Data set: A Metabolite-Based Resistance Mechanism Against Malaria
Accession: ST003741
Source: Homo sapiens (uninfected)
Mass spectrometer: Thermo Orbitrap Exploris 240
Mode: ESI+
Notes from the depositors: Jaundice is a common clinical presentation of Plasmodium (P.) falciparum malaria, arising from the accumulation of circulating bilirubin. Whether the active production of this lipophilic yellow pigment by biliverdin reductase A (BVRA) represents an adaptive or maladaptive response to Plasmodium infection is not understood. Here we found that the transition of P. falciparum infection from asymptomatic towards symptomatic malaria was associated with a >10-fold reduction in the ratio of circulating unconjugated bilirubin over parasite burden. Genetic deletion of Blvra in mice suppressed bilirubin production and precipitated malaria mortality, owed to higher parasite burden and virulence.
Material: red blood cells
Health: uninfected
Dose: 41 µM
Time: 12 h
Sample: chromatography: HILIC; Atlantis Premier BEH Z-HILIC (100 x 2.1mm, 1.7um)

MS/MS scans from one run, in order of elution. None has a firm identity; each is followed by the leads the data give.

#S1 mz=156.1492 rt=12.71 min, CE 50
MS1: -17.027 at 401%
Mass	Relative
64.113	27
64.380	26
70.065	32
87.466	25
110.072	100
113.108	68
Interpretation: C8H18N3+; most likely C8H17N3 as [M+H]+. No structure assigned. Some main peaks are unassigned, so the spectrum may be mixed.

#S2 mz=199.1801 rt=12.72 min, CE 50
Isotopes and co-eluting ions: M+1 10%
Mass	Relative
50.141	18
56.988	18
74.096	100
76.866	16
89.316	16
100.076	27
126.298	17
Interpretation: C11H23N2O+; most likely C11H22N2O as [M+H]+. No structure assigned. (p = 0.91).
Candidates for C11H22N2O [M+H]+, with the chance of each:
  44% 3-cyclohexyl-1,1-diethylurea, CCN(CC)C(=O)NC1CCCCC1
  56% not listed
Annotated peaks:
  100.076 C5H10NO+ (C6H13N lost)
  74.096 C4H12N+ (C7H11NO lost)

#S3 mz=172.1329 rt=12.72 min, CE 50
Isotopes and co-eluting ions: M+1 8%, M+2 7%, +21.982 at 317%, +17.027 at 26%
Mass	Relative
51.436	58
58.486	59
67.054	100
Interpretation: The ion is C9H18NO2+. This scan alone may not settle the call. Some main peaks are unassigned, so the spectrum may be mixed.

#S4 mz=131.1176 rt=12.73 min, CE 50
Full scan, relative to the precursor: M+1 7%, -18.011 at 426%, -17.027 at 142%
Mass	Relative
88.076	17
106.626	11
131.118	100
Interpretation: C6H15N2O+; most likely C6H14N2O as [M+H]+. No structure assigned. This scan alone may not settle the call. (p = 0.82).
Candidates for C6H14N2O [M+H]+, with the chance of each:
  23% 1-Piperazineethanol, OCCN1CCNCC1
  77% not listed
Annotated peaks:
  131.118 precursor
  88.076 C4H10NO+ (C2H5N lost)

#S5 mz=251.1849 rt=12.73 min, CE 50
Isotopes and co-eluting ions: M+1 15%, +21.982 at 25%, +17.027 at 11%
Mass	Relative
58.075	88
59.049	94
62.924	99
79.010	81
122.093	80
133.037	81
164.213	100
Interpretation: The ion is C12H27O5+. This scan alone may not settle the call. Some main peaks are unassigned, so the spectrum may be mixed.

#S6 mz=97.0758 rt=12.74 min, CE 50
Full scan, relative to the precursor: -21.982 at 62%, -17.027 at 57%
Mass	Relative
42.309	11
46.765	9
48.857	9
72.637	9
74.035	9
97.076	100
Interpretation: The ion is C5H9N2+. This scan alone may not settle the call.

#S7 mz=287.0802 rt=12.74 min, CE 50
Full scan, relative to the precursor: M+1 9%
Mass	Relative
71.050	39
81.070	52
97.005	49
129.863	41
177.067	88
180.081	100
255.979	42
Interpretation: C9H21O6P2+; most likely C9H20O6P2 as [M+H]+. No structure assigned. (p = 0.71).
Candidates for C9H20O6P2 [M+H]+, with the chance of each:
  30% CCC1(COP(C)(=O)OC)COP(C)(=O)OC1
  70% not listed
Annotated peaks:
  177.067 C7H14O3P+ (C2H7O3P lost)
  97.005 CH6O3P+ (C8H15O3P lost)
  81.070 C6H9+
  71.050 C4H7O+

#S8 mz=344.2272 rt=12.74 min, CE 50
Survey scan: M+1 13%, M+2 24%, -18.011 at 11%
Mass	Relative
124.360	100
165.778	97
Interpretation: Tentative composition C14H34NO8+. This scan alone may not settle the call. Some main peaks are unassigned, so the spectrum may be mixed.

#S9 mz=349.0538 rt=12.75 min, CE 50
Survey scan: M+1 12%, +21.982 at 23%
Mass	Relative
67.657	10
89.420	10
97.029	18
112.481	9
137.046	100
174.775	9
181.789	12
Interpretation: Tentatively Inosine-5'-monophosphate, O=c1nc[nH]c2c1ncn2C1OC(COP(=O)(O)O)C(O)C1O (C10H13N4O8P, [M+H]+). (p = 0.51).
Candidates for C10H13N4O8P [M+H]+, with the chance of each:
  51% Inosine-5'-monophosphate, O=c1nc[nH]c2c1ncn2C1OC(COP(=O)(O)O)C(O)C1O
  8% O=P(O)(O)OCC1OC(n2cnc3nc(O)ncc32)C(O)C1O
  5% Inosine 2'-phosphate, O=c1nc[nH]c2c1ncn2C1OC(CO)C(O)C1OP(=O)(O)O
  5% inosine 3'-monophosphate, O=P(O)(O)OC1C(CO)OC(n2cnc3c(O)ncnc32)C1O
  31% not listed
Annotated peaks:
  137.046 C5H5N4O+
  97.029 C5H5O2+

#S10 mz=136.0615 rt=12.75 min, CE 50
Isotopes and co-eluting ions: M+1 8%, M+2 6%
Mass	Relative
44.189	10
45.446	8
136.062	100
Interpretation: The ion is C5H6N5+. This scan alone may not settle the call.

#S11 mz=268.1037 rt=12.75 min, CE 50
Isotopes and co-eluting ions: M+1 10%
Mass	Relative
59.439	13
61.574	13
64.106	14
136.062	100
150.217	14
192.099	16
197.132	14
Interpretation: The ion is C10H14N5O4+. (p = 0.93).
Candidates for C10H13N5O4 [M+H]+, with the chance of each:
  15% 2-(hydroxymethyl)-5-(2-imino-1H-purin-9-yl)oxolane-3,4-diol, N=c1nc2c(c[nH]1)ncn2C1OC(CO)C(O)C1O
  6% 2-(6-aminopurin-9-yl)oxane-3,4,5-triol, Nc1ncnc2c1ncn2C1OCC(O)C(O)C1O
  5% Adenosine, Nc1ncnc2c1ncn2C1OC(CO)C(O)C1O
  74% not listed
Annotated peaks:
  136.062 C5H6N5+ (C5H8O4 lost)

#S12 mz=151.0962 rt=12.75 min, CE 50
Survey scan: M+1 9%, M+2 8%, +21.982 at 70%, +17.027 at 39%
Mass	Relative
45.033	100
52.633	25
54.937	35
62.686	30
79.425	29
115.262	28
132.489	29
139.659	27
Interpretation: The ion is C6H15O4+. This scan alone may not settle the call. Some main peaks are unassigned, so the spectrum may be mixed.

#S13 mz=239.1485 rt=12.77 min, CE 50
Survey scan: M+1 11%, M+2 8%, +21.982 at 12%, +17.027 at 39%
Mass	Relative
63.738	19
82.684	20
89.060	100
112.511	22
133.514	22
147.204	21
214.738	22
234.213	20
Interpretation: The ion is C10H23O6+. This scan alone may not settle the call. Some main peaks are unassigned, so the spectrum may be mixed.

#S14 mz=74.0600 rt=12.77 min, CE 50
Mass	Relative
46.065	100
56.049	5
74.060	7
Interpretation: Tentatively Dimethylformamide, CN(C)C=O (C3H7NO, [M+H]+). (p = 0.53) The spectrum may be mixed.
Candidates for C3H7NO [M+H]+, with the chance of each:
  53% Dimethylformamide, CN(C)C=O
  13% N-Methylacetamide, CNC(C)=O
  4% Aminoacetone, CC(=O)CN
  3% Propanamide, CCC(N)=O
  27% not listed
Annotated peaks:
  74.060 precursor
  56.049 C3H6N+ (H2O lost)
  46.065 C2H8N+ (CO lost)

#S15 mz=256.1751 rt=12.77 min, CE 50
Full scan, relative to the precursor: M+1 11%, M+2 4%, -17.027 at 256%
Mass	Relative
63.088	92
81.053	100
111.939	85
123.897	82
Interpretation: The ion is C10H26NO6+. This ion alone may not settle the call. Some main peaks are unassigned, so the spectrum may be mixed.
